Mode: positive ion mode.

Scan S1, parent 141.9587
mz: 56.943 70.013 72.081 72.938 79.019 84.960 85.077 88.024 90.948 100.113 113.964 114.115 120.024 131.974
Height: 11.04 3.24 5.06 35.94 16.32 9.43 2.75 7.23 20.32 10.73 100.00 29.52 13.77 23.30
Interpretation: Reads as inorganic or metal-containing ion. It comes off at 1.9 min.

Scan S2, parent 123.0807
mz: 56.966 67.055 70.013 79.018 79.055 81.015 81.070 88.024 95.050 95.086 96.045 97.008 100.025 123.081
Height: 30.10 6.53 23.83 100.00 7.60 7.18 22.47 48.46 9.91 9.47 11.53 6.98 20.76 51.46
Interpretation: C8H11O+; most likely C8H10O as [M+H]+. No structure assigned. It comes off at 1.9 min.

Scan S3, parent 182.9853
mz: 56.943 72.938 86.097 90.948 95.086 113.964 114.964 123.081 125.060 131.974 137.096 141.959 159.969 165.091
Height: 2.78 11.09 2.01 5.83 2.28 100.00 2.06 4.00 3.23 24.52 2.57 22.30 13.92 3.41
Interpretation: Reads as inorganic or metal-containing ion. It comes off at 2.0 min.

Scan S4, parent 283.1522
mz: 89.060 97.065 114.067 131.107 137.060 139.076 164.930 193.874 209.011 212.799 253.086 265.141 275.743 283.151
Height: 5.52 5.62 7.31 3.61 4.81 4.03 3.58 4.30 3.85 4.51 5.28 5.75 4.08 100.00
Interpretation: Tentative composition C13H24NaO5+. This scan alone may not settle the call. It comes off at 2.0 min.

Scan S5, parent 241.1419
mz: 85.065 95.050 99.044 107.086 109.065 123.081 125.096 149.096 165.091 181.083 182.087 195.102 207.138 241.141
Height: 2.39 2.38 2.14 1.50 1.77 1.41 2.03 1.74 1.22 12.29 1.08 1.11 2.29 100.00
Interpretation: Tentative composition C11H22NaO4+. It comes off at 2.1 min.
Annotated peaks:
  85.065 = C5H9O+
  95.050 = C6H7O+
  99.044 = C5H7O2+
  107.086 = C8H11+
  109.065 = C7H9O+
  123.081 = C8H11O+
  125.096 = C8H13O+
  149.096 = C10H13O+ (CH9NaO3 lost)
  181.083 = C8H14NaO3+ (C3H8O lost)
  241.141 = C11H22NaO4+ (precursor)

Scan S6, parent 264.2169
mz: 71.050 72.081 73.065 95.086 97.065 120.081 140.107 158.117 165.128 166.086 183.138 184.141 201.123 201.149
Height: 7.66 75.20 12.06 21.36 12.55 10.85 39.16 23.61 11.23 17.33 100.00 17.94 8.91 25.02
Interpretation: Tentative composition C13H30NO4+. It comes off at 2.1 min.
Annotated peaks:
  71.050 = C4H7O+
  72.081 = C4H10N+
  73.065 = C4H9O+
  95.086 = C7H11+
  97.065 = C6H9O+
  120.081 = C8H10N+
  140.107 = C8H14NO+
  165.128 = C11H17O+ (C2H13NO3 lost)
  183.138 = C11H19O2+ (C2H11NO2 lost)
  201.149 = C11H21O3+ (C2H9NO lost)

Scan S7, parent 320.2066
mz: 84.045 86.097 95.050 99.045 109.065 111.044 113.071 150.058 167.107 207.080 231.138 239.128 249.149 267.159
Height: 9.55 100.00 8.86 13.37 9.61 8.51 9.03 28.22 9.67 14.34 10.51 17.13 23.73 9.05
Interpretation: Tentative composition C15H30NO6+. It comes off at 2.1 min.
Annotated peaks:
  84.045 = C4H6NO+
  86.097 = C5H12N+
  95.050 = C6H7O+
  99.045 = C5H7O2+
  109.065 = C7H9O+
  111.044 = C6H7O2+
  167.107 = C10H15O2+
  231.138 = C15H19O2+ (H11NO4 lost)
  239.128 = C13H19O4+ (C2H11NO2 lost)
  249.149 = C15H21O3+ (H9NO3 lost)
  267.159 = C15H23O4+ (2 H2O + NH3 lost)

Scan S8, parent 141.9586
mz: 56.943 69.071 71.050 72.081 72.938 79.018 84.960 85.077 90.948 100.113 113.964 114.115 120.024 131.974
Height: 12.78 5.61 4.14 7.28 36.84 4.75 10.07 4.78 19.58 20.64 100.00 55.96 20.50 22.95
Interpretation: Reads as inorganic or metal-containing ion. It comes off at 2.1 min.

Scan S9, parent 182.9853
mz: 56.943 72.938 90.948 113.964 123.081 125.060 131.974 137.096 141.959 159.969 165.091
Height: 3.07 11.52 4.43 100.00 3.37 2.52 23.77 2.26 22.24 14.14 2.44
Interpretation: Reads as inorganic or metal-containing ion. It comes off at 2.1 min.

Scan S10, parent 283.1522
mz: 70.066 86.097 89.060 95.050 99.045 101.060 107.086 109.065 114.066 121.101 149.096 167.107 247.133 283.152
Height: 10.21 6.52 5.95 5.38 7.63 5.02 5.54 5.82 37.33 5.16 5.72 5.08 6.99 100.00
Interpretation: Small ions: 121.101 C9H13+, 114.066 C4H8N3O+, 107.086 C8H11+, 101.060 C5H9O2+, 99.045 C5H7O2+, 89.060 C4H9O2+, 86.097 C5H12N+, 70.066 C4H8N+. Often a marker: 89.060 (polyethylene glycol unit), 86.097 (leucine or isoleucine immonium), 70.066 (proline immonium); isomers are possible. It comes off at 2.2 min.

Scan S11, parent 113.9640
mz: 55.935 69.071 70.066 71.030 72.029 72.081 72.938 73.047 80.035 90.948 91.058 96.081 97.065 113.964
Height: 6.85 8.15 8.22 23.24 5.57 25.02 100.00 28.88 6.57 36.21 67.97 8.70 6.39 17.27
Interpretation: Probably not a sample metabolite as such: iron adduct ion, FeC2H4NO+. It comes off at 2.2 min.

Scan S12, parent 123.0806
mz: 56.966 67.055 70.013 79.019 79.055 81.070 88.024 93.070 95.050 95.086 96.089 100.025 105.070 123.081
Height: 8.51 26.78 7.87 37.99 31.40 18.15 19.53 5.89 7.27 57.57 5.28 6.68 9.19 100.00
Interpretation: C8H11O+; most likely C8H10O as [M+H]+. No structure assigned. It comes off at 2.2 min.
Annotated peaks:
  67.055 = C5H7+ (C3H4O lost)
  79.019 = C5H3O+ (C3H8 lost)
  79.055 = C6H7+ (C2H4O lost)
  81.070 = C6H9+ (C2H2O lost)
  93.070 = C7H9+ (CH2O lost)
  95.050 = C6H7O+ (C2H4 lost)
  95.086 = C7H11+ (CO lost)
  105.070 = C8H9+ (H2O lost)
  123.081 = C8H11O+ (precursor)

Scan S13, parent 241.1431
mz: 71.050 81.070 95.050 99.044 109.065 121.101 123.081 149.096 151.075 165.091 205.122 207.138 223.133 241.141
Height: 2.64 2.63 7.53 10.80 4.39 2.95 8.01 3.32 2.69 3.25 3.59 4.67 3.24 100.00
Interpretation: Neutral losses: H2O to 223.133, 2 H2O to 205.122. Formula candidates: C13H21O4+ (81% of fragment height). Top candidate: [M+H]+ of C13H20O4. If C13H21O4+: peaks explained: 223.133 C13H19O3+, 205.122 C13H17O2+, 165.091 C10H13O2+, 151.075 C9H11O2+, 149.096 C10H13O+, 123.081 C8H11O+, 121.101 C9H13+, 109.065 C7H9O+, 99.044 C5H7O2+, 95.050 C6H7O+, 81.070 C6H9+, 71.050 C4H7O+. It comes off at 2.2 min.

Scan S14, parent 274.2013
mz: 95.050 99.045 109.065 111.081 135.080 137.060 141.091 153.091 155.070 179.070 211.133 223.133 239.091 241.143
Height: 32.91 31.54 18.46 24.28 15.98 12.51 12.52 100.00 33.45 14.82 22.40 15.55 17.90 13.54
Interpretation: Tentative composition C14H28NO4+. This scan alone may not settle the call. Much of the strong signal is not assigned to this ion. It comes off at 2.3 min.

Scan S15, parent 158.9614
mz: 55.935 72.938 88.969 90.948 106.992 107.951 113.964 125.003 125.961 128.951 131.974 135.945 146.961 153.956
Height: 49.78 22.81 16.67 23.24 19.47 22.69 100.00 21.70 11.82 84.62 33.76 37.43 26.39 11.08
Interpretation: Reads as inorganic or metal-containing ion. It comes off at 2.3 min.

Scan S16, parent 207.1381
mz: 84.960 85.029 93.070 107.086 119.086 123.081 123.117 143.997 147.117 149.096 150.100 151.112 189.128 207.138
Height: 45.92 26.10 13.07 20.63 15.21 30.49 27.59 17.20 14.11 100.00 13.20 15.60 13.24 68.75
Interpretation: C13H19O2+; most likely C13H18O2 as [M+H]+. No structure assigned. It comes off at 2.3 min.
Annotated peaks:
  85.029 = C4H5O2+
  93.070 = C7H9+
  107.086 = C8H11+
  119.086 = C9H11+ (C4H8O2 lost)
  123.081 = C8H11O+ (C5H8O lost)
  123.117 = C9H15+ (C4H4O2 lost)
  147.117 = C11H15+ (C2H4O2 lost)
  149.096 = C10H13O+ (C3H6O lost)
  151.112 = C10H15O+ (C3H4O lost)
  189.128 = C13H17O+ (H2O lost)
  207.138 = C13H19O2+ (precursor)

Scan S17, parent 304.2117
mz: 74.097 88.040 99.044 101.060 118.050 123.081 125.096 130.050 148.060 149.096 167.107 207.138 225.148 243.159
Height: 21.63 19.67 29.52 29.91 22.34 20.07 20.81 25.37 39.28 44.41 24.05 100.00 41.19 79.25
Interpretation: Tentative composition C15H30NO5+. It comes off at 2.3 min.
Annotated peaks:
  99.044 = C5H7O2+
  101.060 = C5H9O2+
  123.081 = C8H11O+
  125.096 = C8H13O+
  149.096 = C10H13O+
  167.107 = C10H15O2+
  207.138 = C13H19O2+ (C2H11NO3 lost)
  225.148 = C13H21O3+ (C2H9NO2 lost)
  243.159 = C13H23O4+ (C2H7NO lost)

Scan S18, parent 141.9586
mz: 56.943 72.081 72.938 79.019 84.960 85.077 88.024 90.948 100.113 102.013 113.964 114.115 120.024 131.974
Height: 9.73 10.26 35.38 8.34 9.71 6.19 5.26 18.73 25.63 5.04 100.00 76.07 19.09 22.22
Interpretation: Reads as inorganic or metal-containing ion. It comes off at 2.3 min.

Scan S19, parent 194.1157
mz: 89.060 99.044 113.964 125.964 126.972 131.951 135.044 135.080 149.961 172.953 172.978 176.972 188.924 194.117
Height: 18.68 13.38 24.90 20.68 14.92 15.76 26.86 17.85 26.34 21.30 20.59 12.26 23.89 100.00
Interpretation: Reads as inorganic or metal-containing ion. This scan alone may not settle the call. It comes off at 2.3 min.

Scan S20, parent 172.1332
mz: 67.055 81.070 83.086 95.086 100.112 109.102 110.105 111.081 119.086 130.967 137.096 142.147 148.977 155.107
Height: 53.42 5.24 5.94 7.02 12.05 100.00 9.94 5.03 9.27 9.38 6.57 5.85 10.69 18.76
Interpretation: C9H18NO2+; most likely C9H14O2 as [M+NH4]+. No structure assigned. It comes off at 2.3 min.
Annotated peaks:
  67.055 = C5H7+
  81.070 = C6H9+ (C3H9NO2 lost)
  83.086 = C6H11+ (C3H7NO2 lost)
  95.086 = C7H11+ (C2H7NO2 lost)
  109.102 = C8H13+ (CH5NO2 lost)
  111.081 = C7H11O+ (C2H7NO lost)
  119.086 = C9H11+ (2 H2O + NH3 lost)
  137.096 = C9H13O+ (H2O + NH3 lost)
  155.107 = C9H15O2+ (NH3 lost)

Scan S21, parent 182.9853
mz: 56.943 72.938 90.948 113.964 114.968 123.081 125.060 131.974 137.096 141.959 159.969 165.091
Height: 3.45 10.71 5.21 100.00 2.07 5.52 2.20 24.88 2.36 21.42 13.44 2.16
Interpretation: Reads as inorganic or metal-containing ion. It comes off at 2.3 min.

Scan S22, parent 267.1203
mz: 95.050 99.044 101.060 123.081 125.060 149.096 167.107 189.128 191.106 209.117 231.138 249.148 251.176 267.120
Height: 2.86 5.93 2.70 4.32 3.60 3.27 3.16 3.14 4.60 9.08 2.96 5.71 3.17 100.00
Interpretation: C12H20NaO5+; most likely C12H20O5 as [M+Na]+. No structure assigned. It comes off at 2.3 min.
Annotated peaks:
  95.050 = C6H7O+
  99.044 = C5H7O2+
  101.060 = C5H9O2+
  123.081 = C8H11O+
  125.060 = C7H9O2+
  149.096 = C10H13O+
  167.107 = C10H15O2+
  191.106 = C12H15O2+ (H5NaO3 lost)
  209.117 = C12H17O3+ (H3NaO2 lost)
  267.120 = C12H20NaO5+ (precursor)

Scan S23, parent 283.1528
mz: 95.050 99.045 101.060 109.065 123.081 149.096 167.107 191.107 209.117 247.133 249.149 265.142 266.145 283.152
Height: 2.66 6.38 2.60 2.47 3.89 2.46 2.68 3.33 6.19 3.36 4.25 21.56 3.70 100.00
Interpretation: Neutral losses: 2 H2O to 247.133. Small ions: 149.096 C10H13O+, 123.081 C8H11O+, 109.065 C7H9O+, 101.060 C5H9O2+, 99.045 C5H7O2+, 95.050 C6H7O+. It comes off at 2.4 min.

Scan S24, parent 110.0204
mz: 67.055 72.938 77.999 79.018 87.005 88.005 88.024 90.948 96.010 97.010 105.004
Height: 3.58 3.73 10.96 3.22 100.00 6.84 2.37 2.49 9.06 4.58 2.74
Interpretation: Probably not a sample metabolite as such: magnesium adduct ion, MgC2H4N3O+. This scan alone may not settle the call. It comes off at 2.4 min.

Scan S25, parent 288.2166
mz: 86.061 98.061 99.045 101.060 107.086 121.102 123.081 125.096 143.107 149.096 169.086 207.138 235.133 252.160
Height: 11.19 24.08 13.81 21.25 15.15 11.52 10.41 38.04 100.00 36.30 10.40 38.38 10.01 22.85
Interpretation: Tentative composition C15H30NO4+. It comes off at 2.4 min.
Annotated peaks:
  99.045 = C5H7O2+
  101.060 = C5H9O2+
  107.086 = C8H11+
  121.102 = C9H13+
  123.081 = C8H11O+
  125.096 = C8H13O+
  143.107 = C8H15O2+
  149.096 = C10H13O+
  207.138 = C13H19O2+ (C2H11NO2 lost)

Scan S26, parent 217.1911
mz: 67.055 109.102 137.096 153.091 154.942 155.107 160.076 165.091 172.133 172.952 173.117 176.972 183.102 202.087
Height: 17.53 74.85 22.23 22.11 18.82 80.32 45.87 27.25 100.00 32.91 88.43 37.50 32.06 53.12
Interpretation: Tentative composition C11H25N2O2+. Another ion of the same compound would help confirm this. Much of the strong signal is not assigned to this ion. It comes off at 2.4 min.

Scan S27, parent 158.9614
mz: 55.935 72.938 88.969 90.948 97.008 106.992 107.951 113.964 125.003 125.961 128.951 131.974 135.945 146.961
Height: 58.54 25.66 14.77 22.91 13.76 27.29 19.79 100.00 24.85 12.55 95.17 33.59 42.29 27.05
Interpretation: Reads as inorganic or metal-containing ion. It comes off at 2.5 min.

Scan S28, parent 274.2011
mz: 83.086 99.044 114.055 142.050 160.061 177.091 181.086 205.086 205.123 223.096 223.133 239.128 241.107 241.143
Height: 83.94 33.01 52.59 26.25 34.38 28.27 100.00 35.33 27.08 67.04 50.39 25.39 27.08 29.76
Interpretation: C14H28NO4+; most likely C14H27NO4 as [M+H]+. No structure assigned. This scan alone may not settle the call. It comes off at 2.5 min.
Annotated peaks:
  83.086 = C6H11+
  99.044 = C5H7O2+
  114.055 = C5H8NO2+
  142.050 = C6H8NO3+
  160.061 = C6H10NO4+

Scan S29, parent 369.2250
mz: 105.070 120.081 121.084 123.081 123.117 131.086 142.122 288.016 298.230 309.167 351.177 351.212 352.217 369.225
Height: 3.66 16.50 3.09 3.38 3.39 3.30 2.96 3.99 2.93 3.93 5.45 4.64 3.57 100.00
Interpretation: Small ions: 131.086 C10H11+, 123.117 C9H15+, 123.081 C8H11O+, 120.081 C8H10N+, 105.070 C8H9+. Often a marker: 120.081 (phenylalanine immonium); isomers are possible. It comes off at 2.5 min.

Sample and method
Sample origin: Homo sapiens
Mass spectrometer: Q Exactive
Study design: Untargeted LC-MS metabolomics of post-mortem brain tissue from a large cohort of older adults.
Material: brain tissue
Study: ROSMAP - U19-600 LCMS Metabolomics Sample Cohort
Keywords: brain
